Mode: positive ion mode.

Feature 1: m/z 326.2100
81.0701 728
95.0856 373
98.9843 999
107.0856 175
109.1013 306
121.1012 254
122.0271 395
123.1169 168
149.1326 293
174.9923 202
Small ions: 149.1326 C11H17+, 123.1169 C9H15+, 109.1013 C8H13+, 107.0856 C8H11+, 95.0856 C7H11+, 81.0701 C6H9+. Elutes at 4.6 min.

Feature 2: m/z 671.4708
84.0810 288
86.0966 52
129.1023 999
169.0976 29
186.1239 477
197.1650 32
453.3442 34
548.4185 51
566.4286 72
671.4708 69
Ion C33H63N6O8+, likely [M+H]+ of C33H62N6O8; structure open. Likely class: Polypeptides. Elutes at 4.7 min.
Assigned peaks: m/z 84.0810 C5H10N+; m/z 86.0966 C5H12N+; m/z 129.1023 C6H13N2O+; m/z 186.1239 C8H16N3O2+; m/z 566.4286 C30H56N5O5+; m/z 671.4708 C33H63N6O8+ precursor

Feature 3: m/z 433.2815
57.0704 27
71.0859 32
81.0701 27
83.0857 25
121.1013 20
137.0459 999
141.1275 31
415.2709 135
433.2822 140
Best ion formula, uncertain: C23H37N4O4+. Elutes at 4.7 min.
Assigned peaks: m/z 137.0459 C5H5N4O+; m/z 415.2709 C23H35N4O3+ (H2O lost); m/z 433.2822 C23H37N4O4+ precursor

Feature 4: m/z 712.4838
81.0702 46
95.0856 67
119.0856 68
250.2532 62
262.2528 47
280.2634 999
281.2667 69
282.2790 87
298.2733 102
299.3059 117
Small ions: 119.0856 C9H11+, 95.0856 C7H11+. Elutes at 4.8 min.

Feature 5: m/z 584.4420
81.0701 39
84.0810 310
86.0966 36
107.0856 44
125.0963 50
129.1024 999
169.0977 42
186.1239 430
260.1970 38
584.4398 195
Ion C30H58N5O6+, likely [M+H]+ of C30H57N5O6; structure open. Elutes at 4.9 min.
Assigned peaks: m/z 84.0810 C5H10N+; m/z 107.0856 C8H11+; m/z 125.0963 C8H13O+; m/z 129.1024 C6H13N2O+; m/z 169.0977 C8H13N2O2+; m/z 186.1239 C8H16N3O2+; m/z 584.4398 C30H58N5O6+ precursor

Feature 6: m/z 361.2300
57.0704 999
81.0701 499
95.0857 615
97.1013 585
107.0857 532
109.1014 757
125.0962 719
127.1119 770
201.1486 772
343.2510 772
Small ions: 109.1014 C8H13+, 107.0857 C8H11+, 97.1013 C7H13+, 95.0857 C7H11+, 81.0701 C6H9+, 57.0704 C4H9+. Elutes at 5.0 min.

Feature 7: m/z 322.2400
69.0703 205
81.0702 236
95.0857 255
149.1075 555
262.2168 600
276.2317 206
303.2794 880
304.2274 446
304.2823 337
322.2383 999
Small ions: 95.0857 C7H11+, 81.0702 C6H9+, 69.0703 C5H9+. Elutes at 5.0 min.

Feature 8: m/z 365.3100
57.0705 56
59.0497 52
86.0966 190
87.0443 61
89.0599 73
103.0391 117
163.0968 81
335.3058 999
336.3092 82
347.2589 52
Small ions: 103.0391 C4H7O3+, 89.0599 C4H9O2+, 87.0443 C4H7O2+, 86.0966 C5H12N+, 59.0497 C3H7O+, 57.0705 C4H9+. Often a marker: 86.0966 (leucine or isoleucine immonium); isomers are possible. Elutes at 5.2 min.

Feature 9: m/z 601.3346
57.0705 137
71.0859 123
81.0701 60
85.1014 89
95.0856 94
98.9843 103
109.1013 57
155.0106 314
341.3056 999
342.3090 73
Likely the lipid LPI 18:0 (C27H53O12P, [M+H]+). Elutes at 5.3 min.
Assigned peaks: m/z 57.0705 C4H9+; m/z 71.0859 C5H11+; m/z 81.0701 C6H9+; m/z 85.1014 C6H13+; m/z 95.0856 C7H11+; m/z 98.9843 H4O4P+; m/z 109.1013 C8H13+; m/z 155.0106 C3H8O5P+; m/z 341.3056 C21H41O3+

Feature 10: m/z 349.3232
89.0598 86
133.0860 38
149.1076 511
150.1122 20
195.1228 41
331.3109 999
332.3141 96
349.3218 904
Ion C22H41N2O+, likely [M+H]+ of C22H40N2O; structure open. Elutes at 5.3 min.
Assigned peaks: m/z 149.1076 C9H13N2+; m/z 331.3109 C22H39N2+ (H2O lost); m/z 349.3218 C22H41N2O+ precursor

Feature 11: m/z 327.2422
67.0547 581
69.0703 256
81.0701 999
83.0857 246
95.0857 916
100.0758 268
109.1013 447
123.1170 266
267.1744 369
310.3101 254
Ranked ion formulas (unconfirmed): C21H31N2O+ 0.34. Small ions: 123.1170 C9H15+, 109.1013 C8H13+, 95.0857 C7H11+, 83.0857 C6H11+, 81.0701 C6H9+, 69.0703 C5H9+, 67.0547 C5H7+. Elutes at 5.3 min.

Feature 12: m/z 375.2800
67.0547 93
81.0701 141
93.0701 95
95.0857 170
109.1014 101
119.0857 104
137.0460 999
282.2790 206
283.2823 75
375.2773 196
Small ions: 119.0857 C9H11+, 109.1014 C8H13+, 95.0857 C7H11+, 93.0701 C7H9+, 81.0701 C6H9+, 67.0547 C5H7+. Elutes at 5.4 min.

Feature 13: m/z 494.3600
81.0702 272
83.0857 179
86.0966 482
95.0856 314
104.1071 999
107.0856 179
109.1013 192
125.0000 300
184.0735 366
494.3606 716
Likely the lipid LPC O-17:1 (C25H52NO6P, [M+H]+). Elutes at 5.4 min.
Assigned peaks: m/z 81.0702 C6H9+; m/z 83.0857 C6H11+; m/z 86.0966 C5H12N+; m/z 95.0856 C7H11+; m/z 104.1071 C5H14NO+; m/z 107.0856 C8H11+; m/z 109.1013 C8H13+; m/z 125.0000 C2H6O4P+; m/z 184.0735 C5H15NO4P+; m/z 494.3606 C25H53NO6P+ precursor

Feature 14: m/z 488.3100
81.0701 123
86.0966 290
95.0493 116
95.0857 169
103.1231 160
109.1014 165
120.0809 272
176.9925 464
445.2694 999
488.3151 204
Likely the lipid LPE O-18:1 (C23H48NO6P, [M+Na]+). Elutes at 5.5 min.
Assigned peaks: m/z 81.0701 C6H9+; m/z 86.0966 C5H12N+; m/z 95.0493 C6H7O+; m/z 95.0857 C7H11+; m/z 109.1014 C8H13+; m/z 120.0809 C8H10N+; m/z 176.9925 C3H7NaO5P+; m/z 445.2694 C21H43NaO6P+ (C2H5N lost); m/z 488.3151 C23H48NNaO6P+ precursor

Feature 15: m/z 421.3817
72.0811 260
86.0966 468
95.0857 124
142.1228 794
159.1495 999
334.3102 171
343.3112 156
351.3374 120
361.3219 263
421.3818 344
Small ions: 95.0857 C7H11+, 86.0966 C5H12N+, 72.0811 C4H10N+. Often a marker: 86.0966 (leucine or isoleucine immonium); isomers are possible. Elutes at 5.5 min.

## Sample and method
Organism: Homo sapiens
Mass spectrometer: Q Exactive
Method: C18 positive ESI, Q Exactive
Material: feces
Extract: ethanol-water (9:1)
Clinical group: healthy
Dataset: Amerindians UrbanizationGradient
